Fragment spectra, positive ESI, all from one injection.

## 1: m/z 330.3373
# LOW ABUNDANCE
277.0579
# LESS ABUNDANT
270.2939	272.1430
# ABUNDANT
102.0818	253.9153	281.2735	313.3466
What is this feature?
Ion formula C20H44NO2+; adduct and structure open. Much of the strong signal is not assigned to this ion. Elutes at 27.9 min.

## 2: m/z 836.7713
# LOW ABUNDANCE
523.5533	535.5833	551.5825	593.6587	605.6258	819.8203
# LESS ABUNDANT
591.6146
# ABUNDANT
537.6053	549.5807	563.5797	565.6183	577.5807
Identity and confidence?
Tentative composition C52H102NO6+. Elutes at 27.9 min.

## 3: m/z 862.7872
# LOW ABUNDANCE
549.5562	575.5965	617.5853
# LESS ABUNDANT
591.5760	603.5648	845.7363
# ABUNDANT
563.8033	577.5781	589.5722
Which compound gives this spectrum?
Ion formula C54H104NO6+; adduct and structure open. This scan alone may not settle the call. Much of the strong signal is not assigned to this ion. Elutes at 28.0 min.

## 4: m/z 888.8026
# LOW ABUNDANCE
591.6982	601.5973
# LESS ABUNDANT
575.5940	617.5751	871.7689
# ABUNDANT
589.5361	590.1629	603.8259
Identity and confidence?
Tentative composition C56H106NO6+. Much of the strong signal is not assigned to this ion. Elutes at 28.0 min.

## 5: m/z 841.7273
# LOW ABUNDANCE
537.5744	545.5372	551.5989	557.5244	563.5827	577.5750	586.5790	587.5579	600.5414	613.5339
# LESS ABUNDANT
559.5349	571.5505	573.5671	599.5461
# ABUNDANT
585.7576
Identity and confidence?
Ion formula C52H98NaO6+; adduct and structure open. This scan alone may not settle the call. Much of the strong signal is not assigned to this ion. Elutes at 28.0 min.

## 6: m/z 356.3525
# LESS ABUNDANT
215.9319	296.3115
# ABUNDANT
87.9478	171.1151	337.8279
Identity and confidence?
Ion formula C22H46NO2+; adduct and structure open. Much of the strong signal is not assigned to this ion. Elutes at 28.1 min.

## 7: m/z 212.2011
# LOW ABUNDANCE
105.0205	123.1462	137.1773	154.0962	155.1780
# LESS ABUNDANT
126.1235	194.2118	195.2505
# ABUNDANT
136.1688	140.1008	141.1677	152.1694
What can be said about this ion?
Tentative composition C13H26NO+. This scan alone may not settle the call. Much of the strong signal is not assigned to this ion. Elutes at 28.1 min.

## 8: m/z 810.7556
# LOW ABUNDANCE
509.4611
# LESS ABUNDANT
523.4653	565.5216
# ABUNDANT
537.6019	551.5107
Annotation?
Ion formula C50H100NO6+; adduct and structure open. Elutes at 28.1 min.

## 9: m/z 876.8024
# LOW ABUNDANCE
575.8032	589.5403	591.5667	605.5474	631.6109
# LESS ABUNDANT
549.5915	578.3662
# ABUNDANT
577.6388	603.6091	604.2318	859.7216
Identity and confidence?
Tentative composition C55H106NO6+. Elutes at 28.2 min.

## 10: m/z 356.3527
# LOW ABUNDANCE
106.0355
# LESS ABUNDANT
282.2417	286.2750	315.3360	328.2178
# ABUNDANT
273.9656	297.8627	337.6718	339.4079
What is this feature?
Likely formula C22H45NO2 ([M+H]+, ion C22H46NO2+). Elutes at 28.2 min.

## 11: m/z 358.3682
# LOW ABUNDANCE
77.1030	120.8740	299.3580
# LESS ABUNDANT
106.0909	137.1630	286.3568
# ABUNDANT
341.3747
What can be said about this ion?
Tentative composition C22H48NO2+. Much of the strong signal is not assigned to this ion. Elutes at 28.2 min.

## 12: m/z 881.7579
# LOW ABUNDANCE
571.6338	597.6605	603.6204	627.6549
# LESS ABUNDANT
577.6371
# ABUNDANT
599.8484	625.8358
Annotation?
Ion formula C55H102NaO6+; adduct and structure open. This scan alone may not settle the call. Much of the strong signal is not assigned to this ion. Elutes at 28.2 min.

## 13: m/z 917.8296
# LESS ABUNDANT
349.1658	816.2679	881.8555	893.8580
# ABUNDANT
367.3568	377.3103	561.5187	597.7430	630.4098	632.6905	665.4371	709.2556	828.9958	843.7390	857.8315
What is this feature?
Tentative composition C57H109N2O6+. This ion alone may not settle the call. Elutes at 28.2 min.

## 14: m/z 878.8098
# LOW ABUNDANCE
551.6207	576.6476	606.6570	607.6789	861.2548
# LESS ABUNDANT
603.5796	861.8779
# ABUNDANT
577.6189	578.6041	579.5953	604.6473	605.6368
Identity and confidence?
Tentative composition C55H106NO6+. The selected precursor is its M+2 isotope peak. Elutes at 28.2 min.

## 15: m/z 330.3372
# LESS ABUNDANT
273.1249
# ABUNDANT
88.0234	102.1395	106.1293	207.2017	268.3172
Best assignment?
Tentative composition C20H44NO2+. Much of the strong signal is not assigned to this ion. Elutes at 28.3 min.

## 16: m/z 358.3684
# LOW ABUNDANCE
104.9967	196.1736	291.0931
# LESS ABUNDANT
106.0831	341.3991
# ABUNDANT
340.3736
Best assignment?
Ion formula C22H48NO2+; adduct and structure open. Much of the strong signal is not assigned to this ion. Elutes at 28.3 min.

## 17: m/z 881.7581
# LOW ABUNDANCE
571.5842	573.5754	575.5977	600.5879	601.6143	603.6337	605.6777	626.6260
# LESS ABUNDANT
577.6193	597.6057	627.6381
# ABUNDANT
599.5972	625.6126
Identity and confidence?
Likely formula C55H102O6 ([M+Na]+, ion C55H102NaO6+). Class: Glycerolipids. This scan alone may not settle the call. Elutes at 28.4 min.
Fragment ions: 599.5972: C38H79O4+ | 625.6126: C40H81O4+

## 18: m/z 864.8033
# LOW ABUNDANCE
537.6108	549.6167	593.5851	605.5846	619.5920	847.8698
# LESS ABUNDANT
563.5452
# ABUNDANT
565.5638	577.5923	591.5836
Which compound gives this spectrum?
Tentative composition C54H106NO6+. This scan alone may not settle the call. Elutes at 28.4 min.

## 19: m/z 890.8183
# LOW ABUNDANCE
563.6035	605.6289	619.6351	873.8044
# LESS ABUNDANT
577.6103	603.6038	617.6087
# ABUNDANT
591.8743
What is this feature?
Tentative composition C56H108NO6+. Much of the strong signal is not assigned to this ion. Elutes at 28.4 min.

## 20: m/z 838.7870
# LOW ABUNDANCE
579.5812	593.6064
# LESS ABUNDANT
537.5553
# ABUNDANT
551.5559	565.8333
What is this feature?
Tentative composition C52H104NO6+. Much of the strong signal is not assigned to this ion. Elutes at 28.4 min.

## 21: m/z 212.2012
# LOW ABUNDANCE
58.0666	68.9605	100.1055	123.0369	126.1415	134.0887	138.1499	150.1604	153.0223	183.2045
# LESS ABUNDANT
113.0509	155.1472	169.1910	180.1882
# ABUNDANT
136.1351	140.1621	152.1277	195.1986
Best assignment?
Tentative composition C13H26NO+. Much of the strong signal is not assigned to this ion. Elutes at 28.4 min.

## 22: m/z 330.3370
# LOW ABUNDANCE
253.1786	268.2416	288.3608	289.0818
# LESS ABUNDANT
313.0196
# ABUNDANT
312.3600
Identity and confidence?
Tentative composition C20H44NO2+. Much of the strong signal is not assigned to this ion. Elutes at 28.5 min.

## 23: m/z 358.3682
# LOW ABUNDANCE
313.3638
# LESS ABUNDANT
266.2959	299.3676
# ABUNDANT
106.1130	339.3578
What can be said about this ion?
Tentative composition C22H48NO2+. Much of the strong signal is not assigned to this ion. Elutes at 28.5 min.

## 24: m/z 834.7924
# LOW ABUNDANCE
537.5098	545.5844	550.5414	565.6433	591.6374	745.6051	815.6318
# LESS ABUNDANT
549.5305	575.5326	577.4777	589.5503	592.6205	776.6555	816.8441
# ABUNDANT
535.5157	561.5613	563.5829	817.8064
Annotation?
Tentative composition C53H104NO5+. Elutes at 28.5 min.

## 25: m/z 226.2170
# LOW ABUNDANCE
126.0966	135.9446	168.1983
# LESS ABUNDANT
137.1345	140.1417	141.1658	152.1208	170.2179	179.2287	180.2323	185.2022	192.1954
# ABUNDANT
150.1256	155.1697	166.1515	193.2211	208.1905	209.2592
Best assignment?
Tentative composition C14H28NO+. This scan alone may not settle the call. Much of the strong signal is not assigned to this ion. Elutes at 28.5 min.

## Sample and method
Organism: Homo sapiens
Instrument: LTQ Orbitrap Velos
Study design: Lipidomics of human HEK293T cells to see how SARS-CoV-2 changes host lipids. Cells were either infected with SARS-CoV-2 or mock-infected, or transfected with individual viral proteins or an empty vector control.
Sample: treatment: viral protein orf8 plasmid; time: 48 h; material: cells; strain: HEK293T
Data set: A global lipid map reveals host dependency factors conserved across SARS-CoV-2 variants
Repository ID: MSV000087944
